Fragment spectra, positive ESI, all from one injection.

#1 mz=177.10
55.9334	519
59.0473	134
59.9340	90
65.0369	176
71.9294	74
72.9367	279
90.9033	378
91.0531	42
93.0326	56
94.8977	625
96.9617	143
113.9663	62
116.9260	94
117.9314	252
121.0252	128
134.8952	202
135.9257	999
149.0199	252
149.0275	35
Likely inorganic or metal-containing ion. A better scan would help confirm this. Estimated probability 0.78. Retention time: 19.4 min.

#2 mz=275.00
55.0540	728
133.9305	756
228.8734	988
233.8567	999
Likely inorganic or metal-containing ion. A better scan would help confirm this. Estimated probability 0.78. Retention time: 19.3 min.

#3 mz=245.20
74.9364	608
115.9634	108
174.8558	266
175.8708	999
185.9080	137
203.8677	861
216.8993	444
Likely inorganic or metal-containing ion. A better scan would help confirm this. Estimated probability 0.78. Retention time: 19.3 min.

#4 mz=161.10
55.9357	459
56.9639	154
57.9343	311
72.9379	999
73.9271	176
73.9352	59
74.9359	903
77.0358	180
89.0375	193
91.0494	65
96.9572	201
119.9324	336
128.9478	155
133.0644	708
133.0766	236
Likely inorganic or metal-containing ion. Estimated probability 0.80. Retention time: 19.4 min.

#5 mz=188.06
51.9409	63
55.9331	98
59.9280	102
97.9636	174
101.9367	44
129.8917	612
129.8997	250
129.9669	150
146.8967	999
Likely inorganic or metal-containing ion. Estimated probability 0.80. Retention time: 19.3 min.

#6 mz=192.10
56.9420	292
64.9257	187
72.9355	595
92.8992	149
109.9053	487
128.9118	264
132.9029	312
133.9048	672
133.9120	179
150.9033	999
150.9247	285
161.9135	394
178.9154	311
Likely inorganic or metal-containing ion. Estimated probability 0.80. Retention time: 19.4 min.

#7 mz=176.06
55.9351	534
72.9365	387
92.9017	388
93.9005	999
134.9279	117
Likely inorganic or metal-containing ion. A better scan would help confirm this. Estimated probability 0.78. Retention time: 19.3 min.

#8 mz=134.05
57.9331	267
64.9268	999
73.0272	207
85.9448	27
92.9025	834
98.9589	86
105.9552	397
Likely inorganic or metal-containing ion. Estimated probability 0.80. Retention time: 19.4 min.

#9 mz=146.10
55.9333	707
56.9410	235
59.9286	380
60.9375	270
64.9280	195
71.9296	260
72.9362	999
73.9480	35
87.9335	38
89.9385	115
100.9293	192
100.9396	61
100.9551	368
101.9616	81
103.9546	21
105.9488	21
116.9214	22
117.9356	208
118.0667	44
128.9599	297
Likely inorganic or metal-containing ion. Estimated probability 0.80. Retention time: 19.4 min.

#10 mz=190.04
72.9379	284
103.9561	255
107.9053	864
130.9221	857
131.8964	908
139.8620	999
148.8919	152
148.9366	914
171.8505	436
Likely inorganic or metal-containing ion. A better scan would help confirm this. Estimated probability 0.78. Retention time: 19.3 min.

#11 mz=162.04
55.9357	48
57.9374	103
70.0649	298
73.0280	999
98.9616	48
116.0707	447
Unassigned. Retention time: 19.3 min.

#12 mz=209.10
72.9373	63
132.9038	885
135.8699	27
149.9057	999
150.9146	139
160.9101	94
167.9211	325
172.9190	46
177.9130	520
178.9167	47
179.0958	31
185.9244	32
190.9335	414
Likely inorganic or metal-containing ion. Estimated probability 0.80. The spectrum may be mixed. Retention time: 19.3 min.

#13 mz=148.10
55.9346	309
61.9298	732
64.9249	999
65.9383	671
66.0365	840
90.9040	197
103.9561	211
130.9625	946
Likely inorganic or metal-containing ion. A better scan would help confirm this. Estimated probability 0.78. Retention time: 19.4 min.

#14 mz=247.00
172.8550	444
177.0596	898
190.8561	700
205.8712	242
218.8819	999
Likely inorganic or metal-containing ion. A better scan would help confirm this. Estimated probability 0.78. Retention time: 19.3 min.

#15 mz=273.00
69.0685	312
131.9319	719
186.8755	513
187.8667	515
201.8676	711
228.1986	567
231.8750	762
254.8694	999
Likely inorganic or metal-containing ion. A better scan would help confirm this. Estimated probability 0.78. Retention time: 19.3 min.

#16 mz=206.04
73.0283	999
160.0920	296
Likely inorganic or metal-containing ion. A better scan would help confirm this. Estimated probability 0.78. Retention time: 19.3 min.

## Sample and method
Mass spectrometer: ABI Sciex 5600 TripleTOF
Preparation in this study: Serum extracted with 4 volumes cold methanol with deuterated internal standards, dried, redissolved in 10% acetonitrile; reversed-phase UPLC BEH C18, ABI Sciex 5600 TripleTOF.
Run type: standard
This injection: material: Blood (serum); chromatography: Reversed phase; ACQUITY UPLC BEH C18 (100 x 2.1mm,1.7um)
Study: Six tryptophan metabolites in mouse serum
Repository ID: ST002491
